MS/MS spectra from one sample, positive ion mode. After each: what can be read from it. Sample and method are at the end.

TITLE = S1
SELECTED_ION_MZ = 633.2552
190.087 41
205.096 107 (C11H13N2O2+)
229.100 38
255.111 84 (C15H15N2O2+)
284.117 43 (C19H14N3+)
286.130 102 (C16H18N2O3+•)
287.134 41
299.139 999 (C17H19N2O3+)
300.143 221
301.118 87 (C16H17N2O4+)
317.110 41 (C16H17N2O5+)
326.124 45
327.133 93 (C18H19N2O4+)
411.155 49
427.147 109 (C22H23N2O7+)
428.158 35
429.169 82 (C27H25O5+)
633.257 169 (C33H37N4O9+ precursor)
$$$$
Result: Ion formula probably C33H37N4O9+. Retention time: 5.3 min.

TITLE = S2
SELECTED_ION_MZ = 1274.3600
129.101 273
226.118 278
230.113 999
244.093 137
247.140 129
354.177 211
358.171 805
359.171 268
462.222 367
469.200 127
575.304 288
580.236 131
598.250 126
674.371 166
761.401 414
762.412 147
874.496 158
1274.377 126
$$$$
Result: No confident match or formula. Retention time: 5.3 min.

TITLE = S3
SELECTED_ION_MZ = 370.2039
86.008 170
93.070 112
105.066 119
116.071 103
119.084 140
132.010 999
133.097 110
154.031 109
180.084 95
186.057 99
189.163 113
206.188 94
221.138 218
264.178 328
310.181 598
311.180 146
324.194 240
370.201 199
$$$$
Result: Mass differences fit C2H4O2 to 310.181. Small ions: 119.084 C9H11+, 93.070 C7H9+. Retention time: 5.2 min.

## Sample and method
Source: Homo sapiens
Mass spectrometer: maXis
Material: plasma
Project: S aureus infection biomarkers
